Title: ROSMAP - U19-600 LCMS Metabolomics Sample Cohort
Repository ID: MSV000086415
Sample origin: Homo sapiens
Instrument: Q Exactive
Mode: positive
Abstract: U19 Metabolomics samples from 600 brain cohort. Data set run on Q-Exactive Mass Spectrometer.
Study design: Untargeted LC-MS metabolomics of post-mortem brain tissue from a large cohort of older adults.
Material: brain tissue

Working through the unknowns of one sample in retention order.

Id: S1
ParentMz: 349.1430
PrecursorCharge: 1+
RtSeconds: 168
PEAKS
71.086: 21.17 C5H11+; 76.022: 72.56 C2H6NS+; 99.081: 34.69 C6H11O+; 107.086: 34.30 C8H11+;
135.081: 37.18 C9H11O+; 153.091: 38.43 C9H13O2+ (C5H12N2O4S lost); 162.022: 72.36 C5H8NO3S+ (C9H17NO3 lost); 179.048: 50.24 C5H11N2O3S+ (C9H14O3 lost);
203.074: 39.92 C9H15O3S+ (C5H10N2O3 lost); 210.095: 29.17 C11H16NOS+ (C3H9NO5 lost); 228.105: 29.93 C11H18NO2S+ (C3H7NO4 lost); 313.122: 56.01 C14H21N2O4S+ (2 H2O lost);
331.132: 100.00 C14H23N2O5S+ (H2O lost); 332.135: 21.17
C14H25N2O6S+; most likely C14H24N2O6S as [M+H]+. No structure assigned. Likely class: Carboxylic acids and derivatives. Confidence 0.90.
Chance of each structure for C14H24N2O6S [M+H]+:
  CCCCCC(=O)C(CC(=O)O)SCC(N)C(=O)NCC(=O)O (in silico) (0.10)
  other (0.90)

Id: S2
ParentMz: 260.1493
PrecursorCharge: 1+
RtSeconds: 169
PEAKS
71.050: 11.16 C4H7O+ (C8H15NO4 lost); 99.044: 10.49 C5H7O2+ (C7H15NO3 lost); 99.081: 11.00 C6H11O+ (C6H11NO4 lost); 109.101: 91.55 C8H13+ (C4H9NO5 lost);
123.081: 22.16 C8H11O+ (C4H11NO4 lost); 127.075: 9.67 C7H11O2+ (C5H11NO3 lost); 127.112: 81.45 C8H15O+ (C4H7NO4 lost); 143.107: 13.65 C8H15O2+ (C4H7NO3 lost);
151.112: 33.69 C10H15O+ (C2H7NO4 lost); 169.122: 10.74 C10H17O2+ (C2H5NO3 lost); 173.132: 10.87; 191.143: 22.29;
209.154: 70.51; 227.164: 100.00
C12H22NO5+; most likely C12H18O5 as [M+NH4]+. No structure assigned. Confidence 0.96.

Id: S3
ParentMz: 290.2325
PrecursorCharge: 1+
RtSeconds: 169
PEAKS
99.044: 16.74 C5H7O2+ (C10H25NO2 lost); 99.081: 26.93 C6H11O+ (C9H21NO3 lost); 107.086: 25.02 C8H11+ (C7H21NO4 lost); 109.102: 62.89 C8H13+ (C7H19NO4 lost);
122.027: 100.00; 127.112: 56.10 C8H15O+ (C7H17NO3 lost); 135.081: 27.66 C9H11O+ (C6H21NO3 lost); 151.112: 20.76 C10H15O+ (C5H17NO3 lost);
153.091: 24.63 C9H13O2+ (C6H19NO2 lost); 171.102: 33.59; 203.074: 47.61; 209.154: 53.22 C13H21O2+ (C2H11NO2 lost);
227.164: 92.97 C13H23O3+ (C2H9NO lost); 274.111: 24.80
C15H32NO4+; most likely C15H28O4 as [M+NH4]+. No structure assigned. Confidence 0.83.

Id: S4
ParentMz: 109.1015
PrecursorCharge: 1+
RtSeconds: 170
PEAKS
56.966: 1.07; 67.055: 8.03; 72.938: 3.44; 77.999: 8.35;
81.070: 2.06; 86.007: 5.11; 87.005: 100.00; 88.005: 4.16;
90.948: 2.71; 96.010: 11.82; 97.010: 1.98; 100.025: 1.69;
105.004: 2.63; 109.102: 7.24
The ion is C8H13+. A better scan would help confirm this. Some main peaks are unassigned, so the spectrum may be mixed.

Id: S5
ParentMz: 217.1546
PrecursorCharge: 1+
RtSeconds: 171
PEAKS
61.040: 29.81; 95.086: 83.40 C7H11+ (C3H10N2O3 lost); 113.096: 35.16 C7H13O+ (C3H8N2O2 lost); 131.086: 23.07;
139.112: 82.32 C9H15O+ (CH6N2O2 lost); 156.138: 26.61 C9H18NO+ (CH3NO2 lost); 157.122: 20.17 C9H17O2+ (CH4N2O lost); 159.081: 33.42;
173.117: 22.89 C9H17O3+ (CH4N2 lost); 174.068: 44.73; 181.134: 56.30 C10H17N2O+ (2 H2O lost); 189.091: 100.00;
201.091: 37.92; 217.155: 45.04 C10H21N2O3+ precursor
C10H21N2O3+; most likely C10H20N2O3 as [M+H]+. No structure assigned. A better scan would help confirm this. Confidence 0.74.

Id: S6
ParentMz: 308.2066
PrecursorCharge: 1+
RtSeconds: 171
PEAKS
85.065: 22.97 C5H9O+; 93.070: 19.92 C7H9+; 95.050: 21.22 C6H7O+; 95.086: 47.85 C7H11+;
99.045: 38.11 C5H7O2+; 107.086: 28.39 C8H11+; 109.102: 31.86 C8H13+ (C6H17NO6 lost); 123.081: 25.85 C8H11O+ (C6H19NO5 lost);
125.096: 26.81 C8H13O+ (C6H17NO5 lost); 139.112: 22.51 C9H15O+ (C5H15NO5 lost); 141.091: 30.69 C8H13O2+ (C6H17NO4 lost); 153.041: 100.00;
291.157: 25.12; 291.195: 26.25
C14H30NO6+; most likely C14H26O6 as [M+NH4]+. No structure assigned. Confidence 0.77.

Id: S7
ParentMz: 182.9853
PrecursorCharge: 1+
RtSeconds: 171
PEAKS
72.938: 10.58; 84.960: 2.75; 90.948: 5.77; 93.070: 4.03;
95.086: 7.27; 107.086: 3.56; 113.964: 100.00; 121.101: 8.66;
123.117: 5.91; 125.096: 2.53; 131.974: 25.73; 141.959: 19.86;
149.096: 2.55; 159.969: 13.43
Reads as inorganic or metal-containing ion. Confidence 0.80.

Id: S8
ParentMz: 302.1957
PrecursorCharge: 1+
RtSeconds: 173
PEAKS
71.086: 3.70; 86.024: 16.15 C3H4NO2+; 99.044: 4.53 C5H7O2+; 99.081: 4.74 C6H11O+;
101.060: 3.93; 104.035: 4.14 C3H6NO3+ (C12H22O2 lost); 112.112: 7.26 C7H14N+ (C8H14O5 lost); 132.029: 100.00 C4H6NO4+ (C11H22O lost);
133.032: 4.12; 142.086: 6.60 C7H12NO2+ (C8H16O3 lost); 188.092: 22.78 C8H14NO4+ (C7H14O lost); 205.122: 4.15 C13H17O2+ (C2H11NO3 lost);
209.117: 3.24; 256.191: 15.14 C14H26NO3+ (CH2O2 lost)
C15H28NO5+; most likely C15H27NO5 as [M+H]+. No structure assigned. Likely class: Carboxylic acids and derivatives. Confidence 0.87.

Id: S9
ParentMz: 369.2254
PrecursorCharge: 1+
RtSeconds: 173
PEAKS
85.029: 10.99 C4H5O2+; 107.086: 16.06 C8H11+; 121.101: 16.35 C9H13+; 133.101: 100.00 C10H13+;
135.080: 14.31 C9H11O+; 137.096: 42.80 C9H13O+; 147.117: 10.24 C11H15+; 149.133: 13.87 C11H17+;
151.112: 26.95 C10H15O+; 165.127: 18.08 C11H17O+; 173.133: 16.15 C13H17+ (C5H17NaO6 lost); 191.143: 55.22 C13H19O+ (C5H15NaO5 lost);
209.154: 81.25 C13H21O2+ (C5H13NaO4 lost); 369.225: 79.10 C18H34NaO6+ precursor
C18H34NaO6+; most likely C18H34O6 as [M+Na]+. No structure assigned. A better scan would help confirm this. Confidence 0.70.

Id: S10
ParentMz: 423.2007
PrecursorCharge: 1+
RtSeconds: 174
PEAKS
107.049: 4.18 C7H7O+; 131.049: 6.09 C9H7O+; 133.065: 4.67 C9H9O+; 137.060: 3.05;
151.075: 3.10; 161.060: 7.63 C10H9O2+; 163.075: 16.59 C10H11O2+; 167.070: 100.00 C9H11O3+;
168.074: 9.64; 179.071: 2.75; 181.085: 5.75 C10H13O3+; 193.086: 17.97 C11H13O3+;
194.089: 2.71; 233.116: 4.23
Tentatively 5,5'-Dimethoxysecoisolariciresinol, COc1cc(CC(CO)C(CO)Cc2cc(OC)c(O)c(OC)c2)cc(OC)c1O (C22H30O8, [M+H]+). Likely class: Dibenzylbutane lignans. Confidence 0.55.
Chance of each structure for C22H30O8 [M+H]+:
  5,5'-Dimethoxysecoisolariciresinol, COc1cc(CC(CO)C(CO)Cc2cc(OC)c(O)c(OC)c2)cc(OC)c1O (0.55)
  COc1cc(CC(O)C(O)CC(O)CCc2cc(OC)c(O)c(OC)c2)ccc1O (0.04)
  other (0.41)

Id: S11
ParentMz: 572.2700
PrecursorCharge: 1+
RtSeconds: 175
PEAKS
131.049: 3.91; 151.075: 3.93; 161.060: 4.89 C10H9O2+; 163.075: 14.49 C10H11O2+;
167.070: 100.00 C9H11O3+; 168.074: 9.35; 177.091: 4.36 C11H13O2+; 179.070: 4.36 C10H11O3+;
181.086: 9.01 C10H13O3+; 187.075: 3.29; 193.086: 21.51 C11H13O3+; 355.154: 9.51;
387.179: 4.48; 405.190: 11.29
[M+NH4]+ of C27H38O12; a weak lead is Ssioriside, COc1cc(CC(CO)C(COC2OCC(O)C(O)C2O)Cc2cc(OC)c(O)c(OC)c2)cc(OC)c1O or something close to it. Likely class: Lignan glycosides. Confidence 0.68.
Chance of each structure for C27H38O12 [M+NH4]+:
  Ssioriside, COc1cc(CC(CO)C(COC2OCC(O)C(O)C2O)Cc2cc(OC)c(O)c(OC)c2)cc(OC)c1O (0.68)
  other (0.32)

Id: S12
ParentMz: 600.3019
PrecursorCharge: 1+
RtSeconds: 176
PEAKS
167.070: 35.11 C9H11O3+; 168.074: 18.86; 173.060: 52.20 C11H9O2+; 174.063: 39.60;
190.062: 18.10 C11H10O3+•; 195.065: 15.98 C10H11O4+; 205.086: 100.00 C12H13O3+; 206.089: 61.13;
207.091: 20.53; 217.086: 35.60 C13H13O3+; 218.089: 21.59; 236.099: 16.22;
285.131: 18.81; 339.051: 16.17
C29H46NO12+; most likely C29H42O12 as [M+NH4]+. No structure assigned. A better scan would help confirm this. Confidence 0.92.

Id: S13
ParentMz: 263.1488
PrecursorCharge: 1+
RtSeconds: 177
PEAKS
67.055: 24.12 C5H7+ (C7H16O6 lost); 83.086: 22.66 C6H11+ (C6H12O6 lost); 97.102: 77.00 C7H13+ (C5H10O6 lost); 107.086: 25.78 C8H11+ (C4H12O6 lost);
109.102: 24.93 C8H13+ (C4H10O6 lost); 125.096: 92.63 C8H13O+ (C4H10O5 lost); 171.101: 31.42 C9H15O3+ (C3H8O3 lost); 173.060: 23.40;
173.117: 20.37 C9H17O3+ (C3H6O3 lost); 189.112: 71.92 C9H17O4+ (C3H6O2 lost); 205.086: 27.71; 227.128: 100.00 C12H19O4+ (2 H2O lost);
229.143: 26.54; 245.138: 69.68 C12H21O5+ (H2O lost)
Likely the lipid MG 9:1;O2 (C12H22O6, [M+H]+). Confidence 0.75.

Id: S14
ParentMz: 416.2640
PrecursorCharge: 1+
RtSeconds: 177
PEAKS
74.097: 33.06 C4H12N+; 89.060: 27.27 C4H9O2+; 95.086: 15.17 C7H11+; 107.086: 14.34 C8H11+;
109.065: 11.38 C7H9O+; 121.101: 15.82 C9H13+; 133.101: 20.76 C10H13+; 151.112: 38.35 C10H15O+;
163.148: 17.20 C12H19+; 173.133: 11.93 C13H17+; 191.143: 100.00 C13H19O+; 192.147: 16.63;
209.154: 86.08 C13H21O2+; 210.157: 13.64
Tentative composition C21H38NO7+. Confidence 0.55.

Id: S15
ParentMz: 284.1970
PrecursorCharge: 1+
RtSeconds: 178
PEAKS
79.055: 10.14 C6H7+; 81.071: 10.75 C6H9+; 83.050: 16.41 C5H7O+; 93.070: 11.49 C7H9+ (C7H17N3O3 lost);
99.044: 11.33 C5H7O2+ (C9H19N3O lost); 107.049: 11.81 C7H7O+ (C7H19N3O2 lost); 121.101: 12.61 C9H13+ (C5H13N3O3 lost); 145.101: 13.43 C11H13+ (C3H13N3O3 lost);
163.112: 11.25 C11H15O+ (C3H11N3O2 lost); 209.117: 10.92 C12H17O3+ (C2H9N3 lost); 224.164: 93.80 C13H22NO2+ (CH4N2O lost); 225.148: 11.88 C13H21O3+ (CH5N3 lost);
225.168: 13.76; 284.197: 100.00 C14H26N3O3+ precursor
Tentative composition C14H26N3O3+. A better scan would help confirm this. Confidence 0.86.

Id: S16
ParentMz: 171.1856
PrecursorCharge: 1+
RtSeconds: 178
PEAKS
67.055: 48.71 C5H7+ (C5H16N2 lost); 72.081: 9.56 C4H10N+ (C6H13N lost); 86.097: 9.34 C5H12N+ (C5H11N lost); 95.086: 8.42;
100.113: 90.53 C6H14N+ (C4H9N lost); 109.102: 100.00; 111.081: 9.18; 113.108: 14.64 C6H13N2+ (C4H10 lost);
119.086: 6.82; 130.967: 15.95; 142.146: 62.70; 148.977: 18.18;
155.107: 18.19; 171.186: 12.96 C10H23N2+ precursor
C10H23N2+; most likely C10H22N2 as [M+H]+. No structure assigned. Confidence 0.84.

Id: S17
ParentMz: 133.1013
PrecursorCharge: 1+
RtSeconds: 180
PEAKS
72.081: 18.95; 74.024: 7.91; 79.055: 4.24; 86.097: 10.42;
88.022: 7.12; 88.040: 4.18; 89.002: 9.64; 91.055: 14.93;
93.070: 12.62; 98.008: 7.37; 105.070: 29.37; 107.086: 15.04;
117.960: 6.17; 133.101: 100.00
Neutral losses: C2H4 to 105.070, C3H6 to 91.055. Small ions: 107.086 C8H11+, 105.070 C8H9+, 93.070 C7H9+, 91.055 C7H7+. Formula: undetermined. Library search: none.

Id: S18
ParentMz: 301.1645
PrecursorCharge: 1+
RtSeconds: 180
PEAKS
74.097: 8.97; 97.065: 9.22 C6H9O+; 99.045: 8.23 C5H7O2+; 121.101: 19.31 C9H13+ (C6H12O6 lost);
139.112: 12.51 C9H15O+ (C6H10O5 lost); 163.112: 15.08 C11H15O+ (C4H10O5 lost); 167.107: 11.60 C10H15O2+ (C5H10O4 lost); 183.102: 21.95 C10H15O3+ (C5H10O3 lost);
191.107: 8.72 C12H15O2+ (C3H10O4 lost); 209.117: 86.04 C12H17O3+ (C3H8O3 lost); 245.139: 8.65 C12H21O5+ (C3H4O lost); 249.149: 25.46;
267.159: 100.00; 268.163: 10.39
The ion is C15H25O6+. Confidence 0.93.

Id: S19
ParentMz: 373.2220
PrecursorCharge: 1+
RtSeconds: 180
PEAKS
74.097: 11.98; 95.086: 17.41 C7H11+; 107.086: 11.27 C8H11+; 109.102: 71.78 C8H13+;
119.086: 38.01 C9H11+; 121.101: 13.32 C9H13+; 123.081: 10.86 C8H11O+; 133.101: 20.46 C10H13+;
135.117: 100.00 C10H15+; 136.120: 13.31; 137.096: 15.30 C9H13O+; 175.148: 49.39 C13H19+ (C6H14O7 lost);
193.159: 58.20 C13H21O+ (C6H12O6 lost); 211.169: 47.24 C13H23O2+ (C6H10O5 lost)
C19H33O7+; most likely C19H32O7 as [M+H]+. No structure assigned. Likely class: Fatty Acyls. Confidence 0.98.
Chance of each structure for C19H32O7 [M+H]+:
  CC1=CC(=O)CC(C)(C)C1CCC(C)OC1OC(CO)C(O)C(O)C1O (0.12)
  other (0.88)

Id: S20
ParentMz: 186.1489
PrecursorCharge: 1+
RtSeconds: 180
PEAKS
55.935: 8.09; 67.055: 46.04 C5H7+ (C5H13NO2 lost); 71.050: 17.19 C4H7O+ (C6H13NO lost); 72.081: 8.83;
81.070: 100.00 C6H9+ (C4H11NO2 lost); 85.065: 26.59 C5H9O+ (C5H11NO lost); 91.055: 9.39 C7H7+ (C3H13NO2 lost); 107.086: 8.28 C8H11+ (C2H9NO2 lost);
109.101: 10.36 C8H13+ (C2H7NO2 lost); 123.117: 28.37 C9H15+ (CH5NO2 lost); 133.101: 29.42 C10H13+ (2 H2O + NH3 lost); 151.112: 14.93 C10H15O+ (H2O + NH3 lost);
163.940: 8.81; 169.122: 12.56 C10H17O2+ (NH3 lost)
C10H20NO2+; most likely C10H16O2 as [M+NH4]+. No structure assigned. Confidence 0.80.

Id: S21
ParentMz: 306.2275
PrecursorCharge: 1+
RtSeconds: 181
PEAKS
84.045: 42.97 C4H6NO+; 95.086: 38.09 C7H11+; 97.065: 100.00 C6H9O+; 99.044: 55.32 C5H7O2+;
107.086: 49.73 C8H11+ (C7H21NO5 lost); 109.065: 39.33 C7H9O+ (C8H23NO4 lost); 111.081: 55.96 C7H11O+ (C8H21NO4 lost); 121.102: 39.87 C9H13+ (C6H19NO5 lost);
123.081: 63.67 C8H11O+ (C7H21NO4 lost); 125.097: 37.35 C8H13O+ (C7H19NO4 lost); 149.096: 50.93 C10H13O+ (C5H19NO4 lost); 165.091: 38.35 C10H13O2+ (C5H19NO3 lost);
183.138: 73.44; 249.149: 49.83
Tentative composition C15H32NO5+. Confidence 0.55.

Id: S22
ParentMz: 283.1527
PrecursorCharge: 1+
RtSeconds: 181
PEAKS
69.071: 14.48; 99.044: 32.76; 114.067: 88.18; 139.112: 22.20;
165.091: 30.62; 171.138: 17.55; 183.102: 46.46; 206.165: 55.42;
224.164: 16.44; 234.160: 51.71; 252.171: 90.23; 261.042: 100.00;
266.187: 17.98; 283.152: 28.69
Small ions: 171.138 C10H19O2+, 139.112 C9H15O+, 114.067 C4H8N3O+, 99.044 C5H7O2+. Formula: undetermined. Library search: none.

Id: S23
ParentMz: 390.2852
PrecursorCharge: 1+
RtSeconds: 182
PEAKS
57.071: 9.94 C4H9+; 71.086: 15.61 C5H11+; 72.081: 23.54; 99.044: 3.47;
122.027: 8.98; 135.081: 3.72; 149.023: 100.00 C8H5O3+; 150.027: 6.02;
167.034: 8.96 C8H7O4+; 171.102: 3.21; 203.074: 3.23; 274.110: 5.15;
292.121: 14.51; 309.206: 4.34 C18H29O4+ (C2H11NO2 lost)
The ion is C20H40NO6+. A better scan would help confirm this. Confidence 0.91.

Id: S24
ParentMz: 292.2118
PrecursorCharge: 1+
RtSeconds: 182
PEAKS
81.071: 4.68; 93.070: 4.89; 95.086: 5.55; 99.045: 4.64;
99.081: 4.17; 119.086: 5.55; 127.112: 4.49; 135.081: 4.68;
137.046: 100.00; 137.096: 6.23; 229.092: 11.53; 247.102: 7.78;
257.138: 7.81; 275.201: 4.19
The ion is C14H30NO5+. A better scan would help confirm this.

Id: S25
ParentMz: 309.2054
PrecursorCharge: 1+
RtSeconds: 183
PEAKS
95.086: 18.52 C7H11+; 99.045: 18.48 C5H7O2+; 99.081: 15.28 C6H11O+; 107.086: 16.50 C8H11+;
109.065: 15.78 C7H9O+; 121.102: 15.82 C9H13+ (C9H16O4 lost); 125.096: 21.95 C8H13O+ (C10H16O3 lost); 133.101: 18.87 C10H13+ (C8H16O4 lost);
135.080: 15.21 C9H11O+ (C9H18O3 lost); 137.096: 15.70 C9H13O+ (C9H16O3 lost); 147.117: 16.00 C11H15+ (C7H14O4 lost); 227.059: 34.99;
245.069: 100.00; 263.080: 42.14
C18H29O4+; most likely C18H28O4 as [M+H]+. No structure assigned. A better scan would help confirm this. Confidence 0.72.

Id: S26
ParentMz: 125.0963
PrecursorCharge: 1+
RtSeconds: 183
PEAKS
55.019: 10.55 C3H3O+ (C5H10 lost); 55.055: 78.66 C4H7+ (C4H6O lost); 67.055: 13.93 C5H7+ (C3H6O lost); 69.071: 19.24 C5H9+ (C3H4O lost);
79.055: 14.36 C6H7+ (C2H6O lost); 81.070: 31.52 C6H9+ (C2H4O lost); 83.050: 7.52 C5H7O+ (C3H6 lost); 83.086: 9.89 C6H11+ (C2H2O lost);
84.045: 8.94; 84.960: 100.00; 97.102: 31.20 C7H13+ (CO lost); 102.971: 15.17;
107.086: 12.54 C8H11+ (H2O lost); 125.096: 58.89 C8H13O+ precursor
C8H13O+; most likely C8H12O as [M+H]+. No structure assigned. Confidence 0.78.

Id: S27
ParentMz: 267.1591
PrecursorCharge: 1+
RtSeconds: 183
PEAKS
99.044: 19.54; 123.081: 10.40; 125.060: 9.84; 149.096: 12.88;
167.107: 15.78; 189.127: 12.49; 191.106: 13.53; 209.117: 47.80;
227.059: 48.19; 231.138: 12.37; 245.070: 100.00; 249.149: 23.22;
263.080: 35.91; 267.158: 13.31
The ion is C15H23O4+. Some main peaks are unassigned, so the spectrum may be mixed.

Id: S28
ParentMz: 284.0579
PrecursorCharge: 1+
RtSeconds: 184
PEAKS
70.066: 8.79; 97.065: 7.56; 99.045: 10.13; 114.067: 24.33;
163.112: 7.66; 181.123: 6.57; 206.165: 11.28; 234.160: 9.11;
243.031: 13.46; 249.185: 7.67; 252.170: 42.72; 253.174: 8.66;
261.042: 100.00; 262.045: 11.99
Small ions: 99.045 C5H7O2+, 97.065 C6H9O+. Formula: undetermined. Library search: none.

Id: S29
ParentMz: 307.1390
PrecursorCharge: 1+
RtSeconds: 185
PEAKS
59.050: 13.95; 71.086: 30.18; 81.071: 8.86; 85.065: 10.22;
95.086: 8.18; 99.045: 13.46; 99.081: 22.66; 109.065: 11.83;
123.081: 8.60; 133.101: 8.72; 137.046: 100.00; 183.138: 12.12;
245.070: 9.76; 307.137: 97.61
Small ions: 137.046 C5H5N4O+, 123.081 C8H11O+, 109.065 C7H9O+, 99.081 C6H11O+, 99.045 C5H7O2+, 95.086 C7H11+, 85.065 C5H9O+. Formula: undetermined. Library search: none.
